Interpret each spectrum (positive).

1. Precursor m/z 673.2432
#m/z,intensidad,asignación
115.0756,5,C6H11O2+
207.0629,6,C9H12NaO4+
225.0728,6,C9H14NaO5+
225.1835,5,C14H25O2+
321.1672,12,
323.0711,10,
409.1483,4,C20H25O9+
459.1605,33,C22H28NaO9+
471.1641,9,C25H27O9+
557.1594,16,C26H30NaO12+
557.2341,13,C28H38NaO10+
587.1768,9,
629.4017,9,
673.2435,100,C32H42NaO14+ (precursor)
What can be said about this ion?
Best ion formula, uncertain: C32H42NaO14+. Observed at 17.5 min.

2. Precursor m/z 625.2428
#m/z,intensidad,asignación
195.0622,13,C8H12NaO4+
211.0936,7,C9H16NaO4+
281.0989,54,C12H18NaO6+
367.1353,100,C16H24NaO8+
437.2135,23,C21H34NaO8+
453.1720,54,C20H30NaO10+
533.0986,4,
539.2080,31,C24H36NaO12+ (loss of C4H6O2)
607.1130,2,
625.2416,71,C28H42NaO14+ (precursor)
What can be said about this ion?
[M+Na]+ of C28H42O14; best candidate, uncertain: CC1CC(=O)OC(C)CC(=O)OC(C)CC(=O)OC(C)CC(=O)OC(C)CC(=O)OC(C)CC(=O)OC(C)CC(=O)O1. Likely class: Carboxylic acids and derivatives. Observed at 17.6 min.
Candidates for C28H42O14 [M+Na]+, with the chance of each: CC1CC(=O)OC(C)CC(=O)OC(C)CC(=O)OC(C)CC(=O)OC(C)CC(=O)OC(C)CC(=O)OC(C)CC(=O)O1: 0.56; CCC1OC(=O)C(CC)OC(=O)C(CC)OC(=O)C(CC)OC(=O)C(CC)OC(=O)C(CC)OC(=O)C(CC)OC1=O: 0.06; something else: 0.38

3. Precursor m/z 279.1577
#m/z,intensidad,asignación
149.0229,100,C8H5O3+
163.0572,7,
177.0722,5,
191.0891,6,
205.1033,7,
205.1218,6,C13H17O2+ (loss of C3H6O2)
205.1581,6,C14H21O+ (loss of C2H2O3)
219.1192,5,
219.1375,6,C14H19O2+ (loss of C2H4O2)
219.1741,7,
247.1331,5,
247.1683,14,
261.1635,6,
261.1855,8,
Annotation?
Ion C16H23O4+, likely [M+H]+ of C16H22O4; structure open. Likely class: Benzene and substituted derivatives. Observed at 17.6 min.
Candidates for C16H22O4 [M+H]+, with the chance of each: Dibutyl phthalate, CCCCOC(=O)c1ccccc1C(=O)OCCCC: 0.10; Octyl hydrogen phthalate, CCCCCCCCOC(=O)c1ccccc1C(=O)O: 0.06; Diisobutyl phthalate, CC(C)COC(=O)c1ccccc1C(=O)OCC(C)C: 0.05; something else: 0.79

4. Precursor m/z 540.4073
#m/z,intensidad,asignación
57.0332,57,C3H5O+
59.0488,23,C3H7O+
81.0694,10,C6H9+
97.0643,4,
99.0800,37,C6H11O+
101.0957,11,C6H13O+
115.0750,35,C6H11O2+
117.0906,18,C6H13O2+
157.1220,100,C9H17O2+
175.1330,5,C9H19O3+
215.1629,4,
Best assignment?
Ion C27H58NO9+, likely [M+NH4]+ of C27H54O9; structure open. Likely class: Organooxygen compounds. Observed at 17.7 min.
Candidates for C27H54O9 [M+NH4]+, with the chance of each: C=CCOCC(C)OCC(C)OCC(C)OCC(C)OCC(C)OCC(C)OCC(C)OCC(C)O (in silico): 0.19; C=CCOC(C)COC(C)COC(C)COC(C)COC(C)COC(C)COC(C)COC(C)CO (in silico): 0.03; something else: 0.78

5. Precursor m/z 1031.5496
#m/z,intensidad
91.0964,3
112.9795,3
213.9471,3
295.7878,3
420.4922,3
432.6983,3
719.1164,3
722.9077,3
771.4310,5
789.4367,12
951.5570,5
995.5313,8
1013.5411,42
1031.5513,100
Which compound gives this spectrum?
Mass differences fit H2O to 1013.5411, 2 H2O to 995.5313. Observed at 17.9 min.

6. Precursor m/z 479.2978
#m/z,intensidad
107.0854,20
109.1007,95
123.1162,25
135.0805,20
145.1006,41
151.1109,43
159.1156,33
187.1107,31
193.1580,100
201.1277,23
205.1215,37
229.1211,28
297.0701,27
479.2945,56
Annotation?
Formula candidates: C27H43O7+, score 0.65. Under C27H43O7+: peaks explained: 229.1211 C15H17O2+, 205.1215 C13H17O2+, 193.1580 C13H21O+, 187.1107 C13H15O+, 159.1156 C12H15+, 151.1109 C10H15O+, 145.1006 C11H13+, 135.0805 C9H11O+, 123.1162 C9H15+, 109.1007 C8H13+, 107.0854 C8H11+. Observed at 18.1 min.

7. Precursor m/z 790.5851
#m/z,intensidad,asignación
57.0334,3,
59.0488,10,C3H7O+
87.0437,3,
97.0644,2,
99.0798,8,C6H11O+
101.0957,3,
115.0749,15,C6H11O2+
117.0905,100,C6H13O2+
135.1012,4,
157.1212,5,C9H17O2+
158.1165,3,
175.1322,25,C9H19O3+
233.1725,8,
Identity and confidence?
Likely CC(O)COC(C)COC(C)COC(C)COC(C)COC(C)COC(C)COC(C)COC(C)COC(C)COC(C)COC(C)COC(C)CO (C39H80O14, [M+NH4]+). Likely class: Organooxygen compounds. Observed at 18.1 min.
Candidates for C39H80O14 [M+NH4]+, with the chance of each: CC(O)COC(C)COC(C)COC(C)COC(C)COC(C)COC(C)COC(C)COC(C)COC(C)COC(C)COC(C)COC(C)CO: 0.75; something else: 0.25

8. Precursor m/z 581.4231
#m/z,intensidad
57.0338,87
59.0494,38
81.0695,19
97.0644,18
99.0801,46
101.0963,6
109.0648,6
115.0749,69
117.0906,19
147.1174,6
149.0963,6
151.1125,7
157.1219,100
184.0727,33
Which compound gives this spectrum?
Formula candidates: C30H61O10+, score 0.82. If right, neutral C30H60O10, [M+H]+. Under C30H61O10+: main product ions: 157.1219 C9H17O2+, 149.0963 C10H13O+, 117.0906 C6H13O2+, 115.0749 C6H11O2+, 109.0648 C7H9O+, 101.0963 C6H13O+, 99.0801 C6H11O+, 97.0644 C6H9O+, 81.0695 C6H9+, 59.0494 C3H7O+, 57.0338 C3H5O+. Observed at 18.4 min.

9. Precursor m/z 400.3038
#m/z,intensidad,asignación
57.0696,6,C4H9+ from *C(C)(C)C
89.0593,27,
121.0645,30,C8H9O+
133.0856,27,
147.0805,4,C10H11O+
165.0906,44,C10H13O2+
177.1111,6,
183.1018,7,C10H15O3+
209.1167,16,C12H17O3+
227.1274,4,C12H19O4+
233.1895,7,
271.1534,100,C14H23O5+ from *c1ccc(OCCOCCOCCOCCO)cc1
277.2156,8,
311.2933,11,C20H39O2+ (loss of C2H3NO3)
Which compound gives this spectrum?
Likely Triton X-45(n=4), CC(C)(C)CC(C)(C)c1ccc(OCCOCCOCCOCCO)cc1 (C22H38O5, [M+NH4]+). Observed at 18.5 min.
Candidates for C22H38O5 [M+NH4]+, with the chance of each: Triton X-45(n=4), CC(C)(C)CC(C)(C)c1ccc(OCCOCCOCCOCCO)cc1: 0.72; CCCCCC(C)(C)c1ccc(OCCOCCOCCOCCO)cc1: 0.04; something else: 0.24

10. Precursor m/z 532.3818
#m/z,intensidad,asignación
57.0695,12,C4H9+ from *C(C)(C)C
87.0437,9,C4H7O2+
89.0593,83,
107.0698,8,C4H11O3+ from *OCCOCCO
121.0644,33,C8H9O+
133.0855,100,
147.0800,14,C10H11O+
165.0906,52,C10H13O2+
177.1116,28,
209.1166,26,C12H17O3+
233.1893,54,C16H25O+ from *CCOc1ccc(C(C)(C)CC(C)(C)C)cc1
277.2154,96,C18H29O2+ from *CCOCCOc1ccc(C(C)(C)CC(C)(C)C)cc1
321.2413,10,
403.2315,17,C20H35O8+ from *c1ccc(OCCOCCOCCOCCOCCOCCOCCO)cc1
What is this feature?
Likely CC(C)(C)CC(C)(C)c1ccc(OCCOCCOCCOCCOCCOCCOCCO)cc1 (C28H50O8, [M+NH4]+). Likely class: Benzene and substituted derivatives. Observed at 18.5 min.
Candidates for C28H50O8 [M+NH4]+, with the chance of each: CC(C)(C)CC(C)(C)c1ccc(OCCOCCOCCOCCOCCOCCOCCO)cc1: 0.74; something else: 0.26

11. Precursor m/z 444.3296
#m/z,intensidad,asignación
57.0695,9,C4H9+ from *C(C)(C)C
89.0592,55,
107.0696,6,C4H11O3+ from *OCCOCCO
121.0643,47,C8H9O+
133.0854,75,
147.0799,10,C10H11O+
165.0905,78,C10H13O2+
177.1116,13,
209.1164,34,C12H17O3+
227.1274,11,C12H19O4+
233.1891,29,C16H25O+ from *CCOc1ccc(C(C)(C)CC(C)(C)C)cc1
271.1529,8,C14H23O5+
277.2155,44,
315.1791,100,C16H27O6+ from *c1ccc(OCCOCCOCCOCCOCCO)cc1
Identity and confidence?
Likely CC(C)(C)CC(C)(C)c1ccc(OCCOCCOCCOCCOCCO)cc1 (C24H42O6, [M+NH4]+). Likely class: Benzene and substituted derivatives. Observed at 18.5 min.
Candidates for C24H42O6 [M+NH4]+, with the chance of each: CC(C)(C)CC(C)(C)c1ccc(OCCOCCOCCOCCOCCO)cc1: 0.76; something else: 0.24

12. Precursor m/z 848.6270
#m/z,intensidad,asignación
57.0335,3,
59.0488,9,C3H7O+
87.0436,3,
99.0801,7,C6H11O+
101.0957,4,C6H13O+
115.0752,14,C6H11O2+
117.0907,100,C6H13O2+
135.1017,5,C6H15O3+
157.1217,3,
158.1168,2,
175.1327,29,C9H19O3+
233.1743,7,C12H25O4+
What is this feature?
Likely CC(O)COC(C)COC(C)COC(C)COC(C)COC(C)COC(C)COC(C)COC(C)COC(C)COC(C)COC(C)COC(C)COC(C)CO (C42H86O15, [M+NH4]+). Likely class: Organooxygen compounds. Observed at 18.6 min.
Candidates for C42H86O15 [M+NH4]+, with the chance of each: CC(O)COC(C)COC(C)COC(C)COC(C)COC(C)COC(C)COC(C)COC(C)COC(C)COC(C)COC(C)COC(C)COC(C)CO: 0.77; something else: 0.23

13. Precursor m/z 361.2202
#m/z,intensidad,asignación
57.0696,4,
129.0179,100,C5H5O4+
147.0284,26,C5H7O5+
157.0126,8,C6H5O5+
175.0225,2,
185.0804,27,C9H13O4+
203.0918,4,
Best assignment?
Likely Tributyl citrate, CCCCOC(=O)CC(O)(CC(=O)OCCCC)C(=O)OCCCC (C18H32O7, [M+H]+). Likely class: Carboxylic acids and derivatives. Observed at 18.9 min.
Candidates for C18H32O7 [M+H]+, with the chance of each: Tributyl citrate, CCCCOC(=O)CC(O)(CC(=O)OCCCC)C(=O)OCCCC: 0.81; tris(2-methylpropyl) 2-hydroxypropane-1,2,3-tricarboxylate, CC(C)COC(=O)CC(O)(CC(=O)OCC(C)C)C(=O)OCC(C)C: 0.05; something else: 0.14

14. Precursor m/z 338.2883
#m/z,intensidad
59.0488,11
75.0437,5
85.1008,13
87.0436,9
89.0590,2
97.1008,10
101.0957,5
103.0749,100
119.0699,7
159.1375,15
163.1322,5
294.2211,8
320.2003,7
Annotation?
Low-mass fragments fit 163.1322 C8H19O3+, 119.0699 C5H11O3+, 103.0749 C5H11O2+, 97.1008 C7H13+, 87.0436 C4H7O2+, 85.1008 C6H13+, 59.0488 C3H7O+. Observed at 18.9 min.

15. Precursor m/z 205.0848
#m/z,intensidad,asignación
54.9471,14,
91.0545,20,C7H7+
135.1168,19,
145.1010,31,
149.0231,41,C8H5O3+ (loss of C4H8)
157.9952,20,
159.1169,28,
163.0751,22,C10H11O2+ (loss of C2H2O)
177.1277,19,
205.0854,100,C12H13O3+ (precursor)
Annotation?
Composition C12H13O3+; not identified further. Observed at 19.0 min.
Candidates, with the chance of each: Diethyl phthalate, CCOC(=O)c1ccccc1C(=O)OCC as [M+H-H2O]+: 0.30; 1-(1,3-benzodioxol-5-yl)pent-2-en-1-one, CCC=CC(=O)c1ccc2c(c1)OCO2 as [M+H]+: 0.08; Monobutyl phthalate, CCCCOC(=O)c1ccccc1C(=O)O as [M+H-H2O]+: 0.03; something else: 0.59

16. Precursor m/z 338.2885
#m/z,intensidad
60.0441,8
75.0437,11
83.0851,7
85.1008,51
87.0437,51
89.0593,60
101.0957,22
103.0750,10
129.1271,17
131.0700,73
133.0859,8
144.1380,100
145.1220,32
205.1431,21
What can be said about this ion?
Low-mass fragments fit 133.0859 C6H13O3+, 131.0700 C6H11O3+, 129.1271 C8H17O+, 103.0750 C5H11O2+, 101.0957 C6H13O+, 89.0593 C4H9O2+, 87.0437 C4H7O2+, 85.1008 C6H13+, 83.0851 C6H11+, 75.0437 C3H7O2+, 60.0441 C2H6NO+. Commonly read as 89.0593 (polyethylene glycol unit), though other structures fit. Observed at 19.1 min.

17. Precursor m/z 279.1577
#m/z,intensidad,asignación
149.0230,100,C8H5O3+
167.0337,3,
261.2198,2,
Best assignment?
Tentatively Dibutyl phthalate, CCCCOC(=O)c1ccccc1C(=O)OCCCC or a related isomer (C16H22O4, [M+H]+). Likely class: Benzene and substituted derivatives. Observed at 19.1 min.
Candidates for C16H22O4 [M+H]+, with the chance of each: Dibutyl phthalate, CCCCOC(=O)c1ccccc1C(=O)OCCCC: 0.51; Diisobutyl phthalate, CC(C)COC(=O)c1ccccc1C(=O)OCC(C)C: 0.07; MEHP, CCCCC(CC)COC(=O)c1ccccc1C(=O)O: 0.05; something else: 0.37

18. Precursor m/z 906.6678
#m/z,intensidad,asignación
59.0488,11,C3H7O+
87.0441,3,
97.0649,2,
99.0799,8,C6H11O+
101.0963,4,
115.0750,17,C6H11O2+
117.0906,100,C6H13O2+
135.1018,3,
157.1231,3,
175.1324,26,C9H19O3+
233.1742,7,C12H25O4+
Best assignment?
Likely CC(O)COC(C)COC(C)COC(C)COC(C)COC(C)COC(C)COC(C)COC(C)COC(C)COC(C)COC(C)COC(C)COC(C)COC(C)CO (C45H92O16, [M+NH4]+). Likely class: Organooxygen compounds. Observed at 19.1 min.
Candidates for C45H92O16 [M+NH4]+, with the chance of each: CC(O)COC(C)COC(C)COC(C)COC(C)COC(C)COC(C)COC(C)COC(C)COC(C)COC(C)COC(C)COC(C)COC(C)COC(C)CO: 0.76; something else: 0.24

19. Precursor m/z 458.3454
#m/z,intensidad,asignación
71.0852,31,C5H11+
85.1008,31,C6H13+
89.0593,82,
121.0644,67,C8H9O+
133.0856,100,
147.0801,13,C10H11O+
165.0906,95,C10H13O2+
177.1116,16,
209.1166,41,C12H17O3+
227.1274,12,C12H19O4+
247.2050,46,C17H27O+
271.1530,10,C14H23O5+
291.2311,60,
315.1794,86,C16H27O6+
Annotation?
Tentatively CCCCCCCCCc1ccc(OCCOCCOCCOCCOCCO)cc1 or a related isomer (C25H44O6, [M+NH4]+). Likely class: Benzene and substituted derivatives. Observed at 19.2 min.
Candidates for C25H44O6 [M+NH4]+, with the chance of each: CCCCCCC(C)(C)c1ccc(OCCOCCOCCOCCOCCO)cc1: 0.28; CCCCCCCCCc1ccc(OCCOCCOCCOCCOCCO)cc1: 0.14; something else: 0.58

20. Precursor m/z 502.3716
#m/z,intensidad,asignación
71.0852,21,C5H11+
85.1008,19,C6H13+
89.0593,89,
121.0645,46,C8H9O+
133.0856,100,
147.0801,17,C10H11O+
149.0958,23,C10H13O+
163.1115,17,C11H15O+
165.0907,67,C10H13O2+
177.1120,25,
209.1167,24,C12H17O3+
247.2049,37,C17H27O+
291.2311,88,
359.2057,21,C18H31O7+
Best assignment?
Tentatively CCCCCCCCCc1ccc(OCCOCCOCCOCCOCCOCCO)cc1 or a related isomer (C27H48O7, [M+NH4]+). Likely class: Benzene and substituted derivatives. Observed at 19.3 min.
Candidates for C27H48O7 [M+NH4]+, with the chance of each: CCCCCCC(C)(C)c1ccc(OCCOCCOCCOCCOCCOCCO)cc1: 0.21; CCCCCCCCCc1ccc(OCCOCCOCCOCCOCCOCCO)cc1: 0.14; something else: 0.65

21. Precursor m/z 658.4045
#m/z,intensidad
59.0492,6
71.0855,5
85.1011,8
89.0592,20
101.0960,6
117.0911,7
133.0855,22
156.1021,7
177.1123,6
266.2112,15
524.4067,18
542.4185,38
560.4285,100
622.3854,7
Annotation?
Mass differences fit H3PO4 to 560.4285. Low-mass fragments fit 133.0855 C6H13O3+, 101.0960 C6H13O+, 89.0592 C4H9O2+, 85.1011 C6H13+, 71.0855 C5H11+, 59.0492 C3H7O+. Commonly read as 133.0855 (polyethylene glycol unit), 89.0592 (polyethylene glycol unit), though other structures fit. Observed at 19.4 min.

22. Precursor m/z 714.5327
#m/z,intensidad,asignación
57.0331,53,C3H5O+
59.0488,22,C3H7O+
81.0694,11,C6H9+
97.0643,6,C6H9O+
99.0800,37,C6H11O+
101.0957,7,C6H13O+
115.0749,41,C6H11O2+
117.0908,15,C6H13O2+
157.1219,100,C9H17O2+
175.1318,3,
215.1636,4,
233.1730,2,
517.2072,2,
707.1733,2,
Best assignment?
Best ion formula, uncertain: C36H76NO12+. Observed at 19.4 min.
Candidates for C36H72O12 [M+NH4]+, with the chance of each: C=CCOCC(C)OCC(C)OCC(C)OCC(C)OCC(C)OCC(C)OCC(C)OCC(C)OCC(C)OCC(C)OCC(C)O (in silico): 0.14; something else: 0.86

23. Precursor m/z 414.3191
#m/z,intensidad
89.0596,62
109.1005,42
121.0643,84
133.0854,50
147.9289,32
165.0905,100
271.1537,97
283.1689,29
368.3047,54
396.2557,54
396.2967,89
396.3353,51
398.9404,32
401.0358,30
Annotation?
Composition C23H44NO5+; not identified further. Observed at 19.4 min.

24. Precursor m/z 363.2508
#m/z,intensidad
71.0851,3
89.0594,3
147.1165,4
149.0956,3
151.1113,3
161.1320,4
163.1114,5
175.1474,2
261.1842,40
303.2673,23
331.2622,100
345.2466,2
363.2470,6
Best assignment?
Composition C22H35O4+; not identified further. Observed at 19.5 min.

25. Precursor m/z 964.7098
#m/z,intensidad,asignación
57.0338,2,
59.0494,8,C3H7O+
87.0441,5,C4H7O2+
99.0800,11,C6H11O+
115.0748,20,C6H11O2+
117.0905,100,C6H13O2+
157.1211,7,C9H17O2+
175.1320,23,C9H19O3+
233.1737,7,C12H25O4+
916.7004,2,
Identity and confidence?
Likely CC(O)COC(C)COC(C)COC(C)COC(C)COC(C)COC(C)COC(C)COC(C)COC(C)COC(C)COC(C)COC(C)COC(C)COC(C)COC(C)CO (C48H98O17, [M+NH4]+). Likely class: Organooxygen compounds. Observed at 19.6 min.
Candidates for C48H98O17 [M+NH4]+, with the chance of each: CC(O)COC(C)COC(C)COC(C)COC(C)COC(C)COC(C)COC(C)COC(C)COC(C)COC(C)COC(C)COC(C)COC(C)COC(C)COC(C)CO: 0.75; something else: 0.25

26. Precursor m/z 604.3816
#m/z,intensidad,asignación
87.0436,25,C4H7O2+
121.0644,6,C8H9O+
163.0749,18,C10H11O2+
177.1269,99,C12H17O+ from *Cc1cc(C)c(O)c(C(C)(C)C)c1
207.1010,88,C12H15O3+
219.1369,13,C14H19O2+ from *C(=O)CCc1cc(C)c(O)c(C(C)(C)C)c1
263.1635,100,C16H23O3+ from *CCOC(=O)CCc1cc(C)c(O)c(C(C)(C)C)c1
Which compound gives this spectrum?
Likely Cc1cc(CCC(=O)OCCOCCOCCOC(=O)CCc2cc(C)c(O)c(C(C)(C)C)c2)cc(C(C)(C)C)c1O (C34H50O8, [M+NH4]+). Likely class: Benzene and substituted derivatives. Observed at 19.7 min.
Candidates for C34H50O8 [M+NH4]+, with the chance of each: Cc1cc(CCC(=O)OCCOCCOCCOC(=O)CCc2cc(C)c(O)c(C(C)(C)C)c2)cc(C(C)(C)C)c1O: 0.84; something else: 0.16

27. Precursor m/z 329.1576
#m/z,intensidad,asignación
83.0852,19,C6H11+
98.9839,38,
129.0178,100,C5H5O4+
139.0022,20,
157.0128,42,C6H5O5+
171.1162,15,C13H15+
173.1320,14,C13H17+
185.0814,26,
203.0460,16,
255.1736,18,
269.1897,21,
297.1839,32,
311.1989,22,
311.2357,21,
Best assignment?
Best ion formula, uncertain: C16H25O7+. This scan alone may not settle the call. Observed at 19.8 min.

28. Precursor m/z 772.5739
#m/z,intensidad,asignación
57.0331,56,C3H5O+
59.0487,21,C3H7O+
81.0695,12,C6H9+
97.0642,6,C6H9O+
99.0800,36,C6H11O+
101.0954,8,C6H13O+
115.0749,46,C6H11O2+
117.0905,19,C6H13O2+
157.1219,100,C9H17O2+
175.1326,5,C9H19O3+
184.0733,3,
215.1632,4,
233.1726,2,
What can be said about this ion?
Ion C39H82NO13+, likely [M+NH4]+ of C39H78O13; structure open. Observed at 19.8 min.
Candidates for C39H78O13 [M+NH4]+, with the chance of each: C=CCOCC(C)OCC(C)OCC(C)OCC(C)OCC(C)OCC(C)OCC(C)OCC(C)OCC(C)OCC(C)OCC(C)OCC(C)O (in silico): 0.13; C=CCOC(C)COC(C)COC(C)COC(C)COC(C)COC(C)COC(C)COC(C)COC(C)COC(C)COC(C)COC(C)CO (in silico): 0.06; something else: 0.81

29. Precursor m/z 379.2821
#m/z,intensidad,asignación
81.0695,19,C6H9+
95.0848,26,C7H11+
109.1009,25,C8H13+
121.1010,22,C9H13+
123.0801,19,C8H11O+
123.1165,19,C9H15+
133.1011,28,C10H13+
145.1007,19,C11H13+
147.1165,18,C11H15+
149.1322,19,C11H17+
151.1113,22,C10H15O+
173.1331,19,
291.2326,24,
347.2570,100,C22H35O3+ (loss of CH4O)
What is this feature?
Ion C23H39O4+, likely [M+H]+ of C23H38O4; structure open. Observed at 20.0 min.
Candidates for C23H38O4 [M+H]+, with the chance of each: Meteneprost, C=C1CC(O)C(C=CC(O)C(C)(C)CCCC)C1CC=CCCCC(=O)O: 0.15; COC(OC)C1(C)CC23CCC4C(C)(C(=O)O)CCCC4(C)C2CCC1C3: 0.05; COC1(OC)CCC2(C)C(CCC3C2CCC2(C)C(OC(C)=O)CCC32)C1: 0.04; something else: 0.76

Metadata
Source given for the study: environmental samples
MS platform: LTQ Orbitrap Elite
Study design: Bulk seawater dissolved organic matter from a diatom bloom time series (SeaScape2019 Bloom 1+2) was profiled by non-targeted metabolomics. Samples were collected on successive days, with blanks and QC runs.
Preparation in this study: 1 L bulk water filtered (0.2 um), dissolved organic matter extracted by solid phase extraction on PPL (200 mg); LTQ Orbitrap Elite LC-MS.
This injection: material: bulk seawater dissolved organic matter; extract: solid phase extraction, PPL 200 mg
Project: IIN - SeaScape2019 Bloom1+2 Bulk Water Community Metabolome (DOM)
